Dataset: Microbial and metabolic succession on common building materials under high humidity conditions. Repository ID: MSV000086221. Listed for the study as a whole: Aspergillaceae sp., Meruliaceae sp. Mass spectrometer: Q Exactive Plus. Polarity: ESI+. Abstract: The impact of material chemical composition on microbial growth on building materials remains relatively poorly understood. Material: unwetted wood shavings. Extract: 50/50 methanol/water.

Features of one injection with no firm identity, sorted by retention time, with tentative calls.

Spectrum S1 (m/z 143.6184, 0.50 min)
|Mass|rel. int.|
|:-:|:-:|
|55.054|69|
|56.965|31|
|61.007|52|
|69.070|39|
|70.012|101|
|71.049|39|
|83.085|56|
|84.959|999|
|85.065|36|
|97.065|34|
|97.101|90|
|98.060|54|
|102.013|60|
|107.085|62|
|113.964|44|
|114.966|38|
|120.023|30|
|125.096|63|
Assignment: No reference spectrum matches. No confident formula.

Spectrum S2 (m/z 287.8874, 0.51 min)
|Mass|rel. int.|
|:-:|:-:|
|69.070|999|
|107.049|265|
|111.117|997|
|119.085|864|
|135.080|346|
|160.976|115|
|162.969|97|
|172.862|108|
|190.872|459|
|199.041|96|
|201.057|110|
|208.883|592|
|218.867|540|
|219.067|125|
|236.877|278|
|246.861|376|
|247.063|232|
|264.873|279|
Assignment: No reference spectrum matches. No confident formula. By mass alone: 69.070 C5H9+.

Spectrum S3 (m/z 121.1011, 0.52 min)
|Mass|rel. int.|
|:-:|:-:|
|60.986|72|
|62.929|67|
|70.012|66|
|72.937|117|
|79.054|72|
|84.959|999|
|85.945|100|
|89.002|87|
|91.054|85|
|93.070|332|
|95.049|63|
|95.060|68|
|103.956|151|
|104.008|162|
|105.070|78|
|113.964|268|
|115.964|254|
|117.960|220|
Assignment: Best ion formula, uncertain: C9H13+. Some main peaks are unassigned, so the spectrum may be mixed.

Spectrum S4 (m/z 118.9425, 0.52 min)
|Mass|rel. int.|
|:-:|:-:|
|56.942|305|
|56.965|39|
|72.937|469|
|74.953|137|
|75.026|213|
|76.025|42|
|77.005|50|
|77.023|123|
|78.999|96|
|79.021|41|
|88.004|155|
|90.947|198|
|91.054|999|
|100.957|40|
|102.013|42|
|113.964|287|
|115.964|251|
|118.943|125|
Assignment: Reads as iron adduct ion (FeC2H2NNa+). This scan alone may not settle the call.

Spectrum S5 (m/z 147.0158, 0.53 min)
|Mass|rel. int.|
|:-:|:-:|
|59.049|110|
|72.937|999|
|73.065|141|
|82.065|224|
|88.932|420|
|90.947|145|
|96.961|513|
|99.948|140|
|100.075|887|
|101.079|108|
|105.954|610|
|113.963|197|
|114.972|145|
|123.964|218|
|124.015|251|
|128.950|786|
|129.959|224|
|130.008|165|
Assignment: Reads as inorganic or metal-containing ion.

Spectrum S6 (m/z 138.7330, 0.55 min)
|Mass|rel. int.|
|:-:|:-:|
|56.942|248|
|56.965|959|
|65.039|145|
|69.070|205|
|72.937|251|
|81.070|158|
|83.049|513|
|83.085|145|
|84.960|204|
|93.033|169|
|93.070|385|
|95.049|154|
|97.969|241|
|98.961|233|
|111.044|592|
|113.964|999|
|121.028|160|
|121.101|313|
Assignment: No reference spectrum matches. No confident formula.

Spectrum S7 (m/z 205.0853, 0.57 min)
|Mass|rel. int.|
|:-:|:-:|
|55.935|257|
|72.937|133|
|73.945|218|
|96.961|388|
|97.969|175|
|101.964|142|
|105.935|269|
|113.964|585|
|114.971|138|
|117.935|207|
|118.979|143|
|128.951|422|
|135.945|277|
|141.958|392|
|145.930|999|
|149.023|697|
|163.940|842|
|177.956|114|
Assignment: Best ion formula, uncertain: C12H13O3+. Some main peaks are unassigned, so the spectrum may be mixed.

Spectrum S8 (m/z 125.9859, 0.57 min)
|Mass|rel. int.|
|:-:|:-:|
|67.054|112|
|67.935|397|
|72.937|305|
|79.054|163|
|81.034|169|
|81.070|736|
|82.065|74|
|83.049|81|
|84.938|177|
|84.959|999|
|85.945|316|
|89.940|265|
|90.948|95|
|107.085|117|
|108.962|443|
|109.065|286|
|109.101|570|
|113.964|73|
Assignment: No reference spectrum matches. No confident formula.

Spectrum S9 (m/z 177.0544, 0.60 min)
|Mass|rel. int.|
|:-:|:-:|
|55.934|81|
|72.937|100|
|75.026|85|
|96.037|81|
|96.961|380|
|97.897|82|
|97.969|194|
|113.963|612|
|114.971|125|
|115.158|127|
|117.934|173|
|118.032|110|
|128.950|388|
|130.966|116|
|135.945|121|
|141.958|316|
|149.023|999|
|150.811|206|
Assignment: Likely Monoethyl phthalate, CCOC(=O)c1ccccc1C(=O)O or a close isomer (C10H10O4, [M+H-H2O]+). Some main peaks are unassigned, so the spectrum may be mixed.

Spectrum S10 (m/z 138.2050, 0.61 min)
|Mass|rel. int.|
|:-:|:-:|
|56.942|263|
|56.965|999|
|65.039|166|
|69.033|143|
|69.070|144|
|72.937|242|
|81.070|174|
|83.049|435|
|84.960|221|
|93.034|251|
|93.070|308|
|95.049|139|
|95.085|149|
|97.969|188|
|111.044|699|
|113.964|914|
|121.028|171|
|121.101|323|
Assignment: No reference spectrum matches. No confident formula.

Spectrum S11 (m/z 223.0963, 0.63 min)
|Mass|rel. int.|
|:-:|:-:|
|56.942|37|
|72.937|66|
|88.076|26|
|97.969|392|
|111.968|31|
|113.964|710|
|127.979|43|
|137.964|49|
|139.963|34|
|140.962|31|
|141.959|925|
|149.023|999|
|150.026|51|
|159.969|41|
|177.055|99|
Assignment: Likely Diethyl phthalate, CCOC(=O)c1ccccc1C(=O)OCC or a close isomer (C12H14O4, [M+H]+). Some main peaks are unassigned, so the spectrum may be mixed.

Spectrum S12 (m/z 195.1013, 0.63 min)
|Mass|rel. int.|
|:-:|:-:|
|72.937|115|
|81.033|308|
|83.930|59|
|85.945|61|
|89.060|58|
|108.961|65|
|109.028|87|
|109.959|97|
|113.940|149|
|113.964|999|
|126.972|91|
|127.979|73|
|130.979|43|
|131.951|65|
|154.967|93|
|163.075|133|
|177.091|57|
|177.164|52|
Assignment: C11H15O3+; most likely C11H14O3 as [M+H]+. No structure assigned. Some main peaks are unassigned, so the spectrum may be mixed.

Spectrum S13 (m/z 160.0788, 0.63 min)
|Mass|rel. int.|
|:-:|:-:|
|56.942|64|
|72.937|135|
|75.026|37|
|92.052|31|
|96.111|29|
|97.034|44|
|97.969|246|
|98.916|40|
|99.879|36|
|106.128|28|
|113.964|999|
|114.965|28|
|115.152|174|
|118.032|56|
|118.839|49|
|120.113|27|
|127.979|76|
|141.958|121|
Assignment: Reads as inorganic or metal-containing ion. This scan alone may not settle the call.

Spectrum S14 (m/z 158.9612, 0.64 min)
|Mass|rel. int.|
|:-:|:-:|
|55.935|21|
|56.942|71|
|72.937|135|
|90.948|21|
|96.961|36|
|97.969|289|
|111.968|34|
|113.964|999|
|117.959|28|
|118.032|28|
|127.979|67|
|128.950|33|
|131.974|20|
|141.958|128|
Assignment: Reads as inorganic or metal-containing ion.

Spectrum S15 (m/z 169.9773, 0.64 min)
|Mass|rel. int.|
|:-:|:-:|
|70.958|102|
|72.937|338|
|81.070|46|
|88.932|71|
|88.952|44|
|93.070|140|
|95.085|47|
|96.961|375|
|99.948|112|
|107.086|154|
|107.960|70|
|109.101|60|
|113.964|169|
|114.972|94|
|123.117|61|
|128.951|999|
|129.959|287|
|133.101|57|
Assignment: Reads as iron adduct ion (FeC4H6N2O2+).

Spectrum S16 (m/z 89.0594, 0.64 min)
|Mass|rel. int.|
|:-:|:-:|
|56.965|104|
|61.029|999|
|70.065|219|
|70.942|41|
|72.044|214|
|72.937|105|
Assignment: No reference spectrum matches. No confident formula. Neutral losses: C2H4 to 61.029. By mass alone: 61.029 C2H5O2+.

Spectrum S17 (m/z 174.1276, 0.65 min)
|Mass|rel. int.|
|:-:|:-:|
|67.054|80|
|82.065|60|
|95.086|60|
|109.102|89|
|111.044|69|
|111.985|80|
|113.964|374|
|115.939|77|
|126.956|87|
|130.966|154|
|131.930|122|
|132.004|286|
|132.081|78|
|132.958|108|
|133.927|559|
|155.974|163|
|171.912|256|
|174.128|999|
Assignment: Best ion formula, uncertain: C12H16N+. This spectrum alone may not be enough to confirm it. Some main peaks are unassigned, so the spectrum may be mixed.

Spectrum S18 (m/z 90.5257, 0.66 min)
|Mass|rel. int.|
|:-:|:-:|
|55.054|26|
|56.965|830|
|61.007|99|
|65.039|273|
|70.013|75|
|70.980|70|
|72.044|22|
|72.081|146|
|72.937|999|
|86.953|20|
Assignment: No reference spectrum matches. No confident formula.

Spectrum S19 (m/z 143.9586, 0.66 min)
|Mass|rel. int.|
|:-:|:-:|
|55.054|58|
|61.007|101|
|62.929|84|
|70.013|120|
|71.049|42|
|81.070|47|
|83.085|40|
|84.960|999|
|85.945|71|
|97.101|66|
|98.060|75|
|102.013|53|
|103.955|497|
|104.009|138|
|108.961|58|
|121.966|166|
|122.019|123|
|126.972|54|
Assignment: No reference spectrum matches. No confident formula.

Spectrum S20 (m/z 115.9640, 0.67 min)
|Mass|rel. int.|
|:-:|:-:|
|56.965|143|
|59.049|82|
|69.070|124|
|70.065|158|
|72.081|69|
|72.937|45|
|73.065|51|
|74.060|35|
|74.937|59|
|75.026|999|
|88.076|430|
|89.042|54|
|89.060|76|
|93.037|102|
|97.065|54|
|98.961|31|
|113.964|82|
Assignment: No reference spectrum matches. No confident formula.

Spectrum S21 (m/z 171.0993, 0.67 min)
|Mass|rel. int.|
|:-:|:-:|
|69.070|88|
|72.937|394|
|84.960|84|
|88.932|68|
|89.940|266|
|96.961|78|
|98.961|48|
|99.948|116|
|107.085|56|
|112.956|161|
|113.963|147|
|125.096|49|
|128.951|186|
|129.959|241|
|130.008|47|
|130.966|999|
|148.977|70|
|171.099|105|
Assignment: Ion formula C7H16NaO3+; adduct and structure open. This ion alone may not settle the call. Some main peaks are unassigned, so the spectrum may be mixed.

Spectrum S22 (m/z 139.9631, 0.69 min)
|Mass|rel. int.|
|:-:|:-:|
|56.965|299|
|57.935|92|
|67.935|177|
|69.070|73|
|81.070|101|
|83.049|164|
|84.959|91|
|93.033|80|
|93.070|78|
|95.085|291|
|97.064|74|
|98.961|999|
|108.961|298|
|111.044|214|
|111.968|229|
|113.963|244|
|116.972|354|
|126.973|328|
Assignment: Reads as inorganic or metal-containing ion.

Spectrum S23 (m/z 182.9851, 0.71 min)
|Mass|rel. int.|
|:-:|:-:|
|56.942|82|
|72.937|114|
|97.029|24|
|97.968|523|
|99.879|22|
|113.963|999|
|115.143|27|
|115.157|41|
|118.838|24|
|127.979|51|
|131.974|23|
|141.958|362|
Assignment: Reads as inorganic or metal-containing ion.

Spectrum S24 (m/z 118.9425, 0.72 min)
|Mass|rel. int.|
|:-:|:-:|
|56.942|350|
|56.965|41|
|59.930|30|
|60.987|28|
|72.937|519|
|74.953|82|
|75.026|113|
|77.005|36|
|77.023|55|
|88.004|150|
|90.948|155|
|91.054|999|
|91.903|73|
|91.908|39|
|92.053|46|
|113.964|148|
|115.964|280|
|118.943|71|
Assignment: Reads as iron adduct ion (FeC2H2NNa+).

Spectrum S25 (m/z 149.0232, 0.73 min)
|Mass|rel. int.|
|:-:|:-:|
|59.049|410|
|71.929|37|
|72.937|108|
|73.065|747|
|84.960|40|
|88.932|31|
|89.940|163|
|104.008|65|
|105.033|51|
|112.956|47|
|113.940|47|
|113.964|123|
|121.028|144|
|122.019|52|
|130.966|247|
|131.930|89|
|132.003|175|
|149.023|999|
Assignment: Best ion formula, uncertain: C8H5O3+. Possibly formed in the source. Some main peaks are unassigned, so the spectrum may be mixed.
